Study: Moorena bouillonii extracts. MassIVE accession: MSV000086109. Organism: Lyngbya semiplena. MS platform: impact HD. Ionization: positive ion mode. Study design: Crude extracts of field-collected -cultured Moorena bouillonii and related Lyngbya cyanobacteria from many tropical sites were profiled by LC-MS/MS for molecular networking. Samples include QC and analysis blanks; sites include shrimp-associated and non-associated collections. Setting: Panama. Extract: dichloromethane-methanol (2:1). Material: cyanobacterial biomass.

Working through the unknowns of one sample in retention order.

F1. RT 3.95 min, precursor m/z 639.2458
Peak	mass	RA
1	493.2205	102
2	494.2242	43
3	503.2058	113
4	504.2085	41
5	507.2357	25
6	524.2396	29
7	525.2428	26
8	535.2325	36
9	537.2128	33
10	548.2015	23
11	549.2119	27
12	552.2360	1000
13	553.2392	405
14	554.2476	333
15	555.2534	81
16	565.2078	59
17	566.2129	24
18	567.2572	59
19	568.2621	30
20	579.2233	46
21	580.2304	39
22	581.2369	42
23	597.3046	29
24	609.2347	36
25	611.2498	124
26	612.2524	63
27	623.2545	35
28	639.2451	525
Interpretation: Best ion formula, uncertain: C35H35N4O8+. This spectrum alone may not be enough to confirm it.
Peaks:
- 565.2078 C32H29N4O6+ (loss of C3H6O2)
- 579.2233 C33H31N4O6+ (loss of C2H4O2)
- 611.2498 C34H35N4O7+ (loss of CO)
- 639.2451 precursor

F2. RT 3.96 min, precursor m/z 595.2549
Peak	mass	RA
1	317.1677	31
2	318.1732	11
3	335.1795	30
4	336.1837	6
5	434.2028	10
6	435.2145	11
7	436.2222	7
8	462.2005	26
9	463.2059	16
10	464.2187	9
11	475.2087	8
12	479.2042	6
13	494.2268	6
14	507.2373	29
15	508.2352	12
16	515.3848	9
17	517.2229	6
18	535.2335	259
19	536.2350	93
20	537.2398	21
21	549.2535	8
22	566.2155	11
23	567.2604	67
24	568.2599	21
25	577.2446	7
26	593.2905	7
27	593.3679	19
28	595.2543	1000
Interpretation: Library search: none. No confident formula. Mass differences fit CO to 567.2604, C2H4O2 to 535.2335.

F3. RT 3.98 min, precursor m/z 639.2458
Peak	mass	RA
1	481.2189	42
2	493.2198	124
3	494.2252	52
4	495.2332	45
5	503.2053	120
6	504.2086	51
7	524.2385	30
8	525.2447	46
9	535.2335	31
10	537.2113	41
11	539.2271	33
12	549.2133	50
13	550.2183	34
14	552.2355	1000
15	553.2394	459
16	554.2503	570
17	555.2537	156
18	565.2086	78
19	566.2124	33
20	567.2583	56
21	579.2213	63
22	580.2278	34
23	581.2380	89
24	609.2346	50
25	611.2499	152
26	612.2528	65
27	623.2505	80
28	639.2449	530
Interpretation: Best ion formula, uncertain: C35H35N4O8+. This spectrum alone may not be enough to confirm it.

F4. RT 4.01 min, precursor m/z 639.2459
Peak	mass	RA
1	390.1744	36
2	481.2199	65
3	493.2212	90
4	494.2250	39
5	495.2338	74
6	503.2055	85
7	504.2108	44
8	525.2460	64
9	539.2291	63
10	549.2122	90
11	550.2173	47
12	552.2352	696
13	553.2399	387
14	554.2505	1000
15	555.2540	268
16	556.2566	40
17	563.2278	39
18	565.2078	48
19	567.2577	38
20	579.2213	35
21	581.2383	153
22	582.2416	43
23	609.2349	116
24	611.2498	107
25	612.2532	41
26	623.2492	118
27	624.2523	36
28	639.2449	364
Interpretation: Best ion formula, uncertain: C35H35N4O8+. This spectrum alone may not be enough to confirm it.

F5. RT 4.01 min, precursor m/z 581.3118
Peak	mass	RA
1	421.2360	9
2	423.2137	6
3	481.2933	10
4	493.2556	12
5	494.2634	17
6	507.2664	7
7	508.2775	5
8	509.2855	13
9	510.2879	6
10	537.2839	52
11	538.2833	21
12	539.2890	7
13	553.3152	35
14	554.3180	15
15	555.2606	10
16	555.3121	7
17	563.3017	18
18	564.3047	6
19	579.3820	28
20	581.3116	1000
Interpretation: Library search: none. No confident formula. Mass differences fit H2O to 563.3017, CO to 553.3152.

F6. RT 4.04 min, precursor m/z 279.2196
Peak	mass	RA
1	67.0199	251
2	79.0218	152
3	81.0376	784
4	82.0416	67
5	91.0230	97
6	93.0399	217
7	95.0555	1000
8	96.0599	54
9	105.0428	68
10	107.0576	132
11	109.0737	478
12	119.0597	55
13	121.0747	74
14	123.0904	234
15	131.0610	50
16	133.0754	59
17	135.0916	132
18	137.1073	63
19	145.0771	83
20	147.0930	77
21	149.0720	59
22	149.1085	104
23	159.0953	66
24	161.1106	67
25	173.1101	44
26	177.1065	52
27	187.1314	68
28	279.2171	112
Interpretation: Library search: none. No confident formula. Low-mass fragments fit 137.1073 C8H13N2+, 135.0916 C8H11N2+.

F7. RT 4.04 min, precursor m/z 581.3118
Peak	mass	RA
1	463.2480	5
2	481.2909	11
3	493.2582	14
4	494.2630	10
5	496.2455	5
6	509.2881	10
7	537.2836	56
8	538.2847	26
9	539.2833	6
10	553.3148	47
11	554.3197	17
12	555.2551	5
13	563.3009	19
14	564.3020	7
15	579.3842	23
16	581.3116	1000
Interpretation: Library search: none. No confident formula. Mass differences fit H2O to 563.3009, CO to 553.3148.

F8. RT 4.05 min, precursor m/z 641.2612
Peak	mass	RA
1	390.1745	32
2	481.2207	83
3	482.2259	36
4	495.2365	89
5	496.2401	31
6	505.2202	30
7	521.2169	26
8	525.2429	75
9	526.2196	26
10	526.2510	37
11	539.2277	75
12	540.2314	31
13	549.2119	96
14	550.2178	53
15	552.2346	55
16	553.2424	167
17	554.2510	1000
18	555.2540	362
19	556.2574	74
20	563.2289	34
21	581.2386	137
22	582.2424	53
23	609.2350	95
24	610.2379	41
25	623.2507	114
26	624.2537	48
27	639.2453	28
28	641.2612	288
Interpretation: C35H37N4O8+; most likely C35H36N4O8 as [M+H]+. No structure assigned.

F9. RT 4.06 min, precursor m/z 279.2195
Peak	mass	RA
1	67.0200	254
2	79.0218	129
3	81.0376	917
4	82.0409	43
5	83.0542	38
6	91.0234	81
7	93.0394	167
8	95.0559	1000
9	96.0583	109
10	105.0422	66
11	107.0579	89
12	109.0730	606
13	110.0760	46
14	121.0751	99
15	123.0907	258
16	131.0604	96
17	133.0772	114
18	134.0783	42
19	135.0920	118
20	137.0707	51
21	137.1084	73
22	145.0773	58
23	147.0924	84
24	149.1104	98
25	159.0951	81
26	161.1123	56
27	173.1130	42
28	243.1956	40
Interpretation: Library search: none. No confident formula. Low-mass fragments fit 137.0707 C7H9N2O+, 135.0920 C8H11N2+.

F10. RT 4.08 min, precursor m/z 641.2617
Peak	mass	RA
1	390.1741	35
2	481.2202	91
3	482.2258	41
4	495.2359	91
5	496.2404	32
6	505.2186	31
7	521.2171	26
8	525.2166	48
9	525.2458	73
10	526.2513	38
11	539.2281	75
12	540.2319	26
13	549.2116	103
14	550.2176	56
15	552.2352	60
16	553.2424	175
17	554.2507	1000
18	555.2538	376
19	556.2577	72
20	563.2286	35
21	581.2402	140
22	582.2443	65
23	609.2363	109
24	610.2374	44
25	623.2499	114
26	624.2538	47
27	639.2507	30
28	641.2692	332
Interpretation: Composition C35H37N4O8+; not identified further.

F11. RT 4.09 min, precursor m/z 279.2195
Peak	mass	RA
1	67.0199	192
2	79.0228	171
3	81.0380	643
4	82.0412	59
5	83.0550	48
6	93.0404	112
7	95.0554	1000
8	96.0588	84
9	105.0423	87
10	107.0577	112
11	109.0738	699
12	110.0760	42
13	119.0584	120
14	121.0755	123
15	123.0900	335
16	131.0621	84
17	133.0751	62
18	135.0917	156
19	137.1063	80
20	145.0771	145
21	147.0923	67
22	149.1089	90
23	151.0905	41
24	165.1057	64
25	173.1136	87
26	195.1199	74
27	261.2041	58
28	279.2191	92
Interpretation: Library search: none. No confident formula. Low-mass fragments fit 147.0923 C9H11N2+, 135.0917 C8H11N2+.

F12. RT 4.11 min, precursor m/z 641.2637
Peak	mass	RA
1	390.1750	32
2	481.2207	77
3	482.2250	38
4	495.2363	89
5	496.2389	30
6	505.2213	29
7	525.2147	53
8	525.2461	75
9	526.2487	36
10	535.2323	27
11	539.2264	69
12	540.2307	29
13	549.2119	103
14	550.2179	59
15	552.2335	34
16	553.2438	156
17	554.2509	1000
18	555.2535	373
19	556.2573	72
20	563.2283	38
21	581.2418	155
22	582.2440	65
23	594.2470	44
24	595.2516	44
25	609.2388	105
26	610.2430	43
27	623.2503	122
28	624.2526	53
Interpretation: Composition C35H37N4O8+; not identified further.

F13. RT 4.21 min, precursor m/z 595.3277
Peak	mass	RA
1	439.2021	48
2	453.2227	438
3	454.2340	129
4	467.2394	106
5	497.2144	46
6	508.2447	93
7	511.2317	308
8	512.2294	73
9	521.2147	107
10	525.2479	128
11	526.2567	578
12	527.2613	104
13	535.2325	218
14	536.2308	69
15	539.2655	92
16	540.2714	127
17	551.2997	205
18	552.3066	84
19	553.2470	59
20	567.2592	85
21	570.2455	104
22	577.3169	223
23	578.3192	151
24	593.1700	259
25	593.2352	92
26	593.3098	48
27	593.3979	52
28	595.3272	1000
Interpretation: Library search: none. No confident formula. Mass differences fit H2O to 577.3169, C4H8 to 539.2655.

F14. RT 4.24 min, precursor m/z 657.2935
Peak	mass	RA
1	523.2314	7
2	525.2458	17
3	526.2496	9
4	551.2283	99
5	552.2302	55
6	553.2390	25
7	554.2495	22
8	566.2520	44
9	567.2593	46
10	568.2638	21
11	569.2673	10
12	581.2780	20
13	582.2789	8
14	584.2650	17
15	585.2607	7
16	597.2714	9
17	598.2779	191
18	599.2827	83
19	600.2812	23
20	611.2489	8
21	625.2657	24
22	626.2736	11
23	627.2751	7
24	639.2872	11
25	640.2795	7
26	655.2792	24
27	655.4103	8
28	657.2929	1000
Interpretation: C36H41N4O8+; most likely C36H40N4O8 as [M+H]+. No structure assigned.
Ranked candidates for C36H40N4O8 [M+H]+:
- Cc1c2[nH]c(c1CCC(=O)O)C=c1[nH]c(c(CCC(=O)O)c1C)=Cc1[nH]c(c(CCC(=O)O)c1C)C=c1[nH]c(c(CCC(=O)O)c1C)=C2 (0.10)
- Cc1c2[nH]c(c1CCC(=O)O)C=c1[nH]c(c(CCC(=O)O)c1C)=Cc1[nH]c(c(C)c1CCC(=O)O)C=c1[nH]c(c(CCC(=O)O)c1C)=C2 (0.05)
- other (0.85)
Peaks:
- 526.2496 C35H32N3O2+ (loss of CH9NO6)
- 551.2283 C32H31N4O5+ (loss of C4H10O3)
- 554.2495 C29H36N3O8+ (loss of C7H5N)
- 567.2593 C33H35N4O5+ (loss of C3H6O3)
- 584.2650 C35H38NO7+ (loss of CH3N3O)
- 597.2714 C34H37N4O6+ (loss of C2H4O2)
- 611.2489 C34H35N4O7+ (loss of C2H6O)
- 625.2657 C35H37N4O7+ (loss of CH4O)
- 657.2929 precursor

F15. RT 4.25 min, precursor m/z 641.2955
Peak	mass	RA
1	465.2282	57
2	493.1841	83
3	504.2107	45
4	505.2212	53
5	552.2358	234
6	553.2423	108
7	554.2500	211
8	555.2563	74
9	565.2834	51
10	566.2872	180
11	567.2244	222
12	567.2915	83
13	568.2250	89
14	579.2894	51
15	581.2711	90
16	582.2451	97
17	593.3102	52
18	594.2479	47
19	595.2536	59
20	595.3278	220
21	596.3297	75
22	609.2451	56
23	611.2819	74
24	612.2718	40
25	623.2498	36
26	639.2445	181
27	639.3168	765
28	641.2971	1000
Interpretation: Best ion formula, uncertain: C33H46NaO11+. A better scan would help confirm this.
